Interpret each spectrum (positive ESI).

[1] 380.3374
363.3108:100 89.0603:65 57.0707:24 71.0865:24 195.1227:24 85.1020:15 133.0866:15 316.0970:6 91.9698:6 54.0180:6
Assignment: Likely 3,6,9,12-Tetraoxatetracosan-1-ol, CCCCCCCCCCCCOCCOCCOCCOCCO or a close isomer (C20H42O5, [M+NH4]+). Class: Organooxygen compounds. tR 718 s.
Possible structures for C20H42O5 [M+NH4]+ (probability): 3,6,9,12-Tetraoxatetracosan-1-ol, CCCCCCCCCCCCOCCOCCOCCOCCO (0.77) | 2-[2-[2-[2-(9-methylundecoxy)ethoxy]ethoxy]ethoxy]ethanol, CCC(C)CCCCCCCCOCCOCCOCCOCCO (0.03) | 2-[2-[2-[2-(10-methylundecoxy)ethoxy]ethoxy]ethoxy]ethanol, CC(C)CCCCCCCCCOCCOCCOCCOCCO (0.03) | other (0.17)
Peak formulas, by exact mass: 57.0707 C4H9+ | 71.0865 C5H11+ | 85.1020 C6H13+ | 195.1227 C8H19O5+ | 363.3108 C20H43O5+

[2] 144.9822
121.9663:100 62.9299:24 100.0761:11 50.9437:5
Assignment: Reads as inorganic or metal-containing ion. tR 724 s.

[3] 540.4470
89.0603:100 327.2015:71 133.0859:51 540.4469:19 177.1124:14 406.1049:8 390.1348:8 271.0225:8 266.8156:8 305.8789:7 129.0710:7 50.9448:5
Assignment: Tentatively CCCCCCCCCCCCCCOCCOCCOCCOCCOCCOCCOCCO or a related isomer (C28H58O8, [M+NH4]+). Class: Organooxygen compounds. tR 750 s.
Possible structures for C28H58O8 [M+NH4]+ (probability): CCCCCCCCCCCCCCOCCOCCOCCOCCOCCOCCOCCO (0.59) | other (0.41)
Peak formulas, by exact mass: 327.2015 C14H31O8+ | 540.4469 precursor

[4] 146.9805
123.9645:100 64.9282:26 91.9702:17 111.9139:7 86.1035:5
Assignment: Reads as inorganic or metal-containing ion. tR 777 s.

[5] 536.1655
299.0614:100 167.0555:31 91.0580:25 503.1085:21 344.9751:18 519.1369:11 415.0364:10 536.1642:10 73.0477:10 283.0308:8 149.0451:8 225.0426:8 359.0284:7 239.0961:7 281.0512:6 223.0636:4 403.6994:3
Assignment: Reads as siloxane background ion. tR 872 s.

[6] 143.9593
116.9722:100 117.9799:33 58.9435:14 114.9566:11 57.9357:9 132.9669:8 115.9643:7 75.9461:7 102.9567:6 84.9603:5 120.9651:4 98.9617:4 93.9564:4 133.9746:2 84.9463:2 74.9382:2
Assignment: Reads as inorganic or metal-containing ion. tR 880 s.

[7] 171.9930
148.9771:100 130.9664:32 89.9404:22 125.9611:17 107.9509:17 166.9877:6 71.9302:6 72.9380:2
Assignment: Reads as inorganic or metal-containing ion. tR 890 s.

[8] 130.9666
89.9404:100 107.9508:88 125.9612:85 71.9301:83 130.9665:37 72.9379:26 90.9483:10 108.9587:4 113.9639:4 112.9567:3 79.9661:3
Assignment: Reads as inorganic or metal-containing ion. tR 919 s.

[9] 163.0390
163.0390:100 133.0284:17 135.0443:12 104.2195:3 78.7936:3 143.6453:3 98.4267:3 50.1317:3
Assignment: Composition C9H7O3+; not identified further. tR 922 s.
Peak formulas, by exact mass: 133.0284 C8H5O2+ | 135.0443 C8H7O2+ | 163.0390 precursor

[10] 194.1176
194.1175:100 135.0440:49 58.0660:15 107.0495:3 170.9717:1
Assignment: Tentatively (4-carboxyphenyl)methyl-trimethylazanium, C[N+](C)(C)Cc1ccc(C(=O)O)cc1 (C11H16NO2, [M]+). tR 952 s.
Possible structures for C11H16NO2 [M]+ (probability): (4-carboxyphenyl)methyl-trimethylazanium, C[N+](C)(C)Cc1ccc(C(=O)O)cc1 (0.58) | (3-carboxyphenyl)methyl-trimethylazanium, C[N+](C)(C)Cc1cccc(C(=O)O)c1 (0.06) | other (0.36)
Peak formulas, by exact mass: 58.0660 C3H8N+ | 107.0495 C7H7O+ | 135.0440 C8H7O2+ | 194.1175 precursor

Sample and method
Source: Pueraria montana var. lobata
Instrument: orbitrap Q-Exactive focus
Treatment: no jejunum exposure
Material: extract stock solution in buffer
Time: 0 min
Project: 2107 absorption Pueraria montana lobata
Keywords: Isoflavones, Pueraria montana var. lobata, intestinal permeability, intestinal biotransformation, Ussing chamber, untargeted mass spectrometry
MassIVE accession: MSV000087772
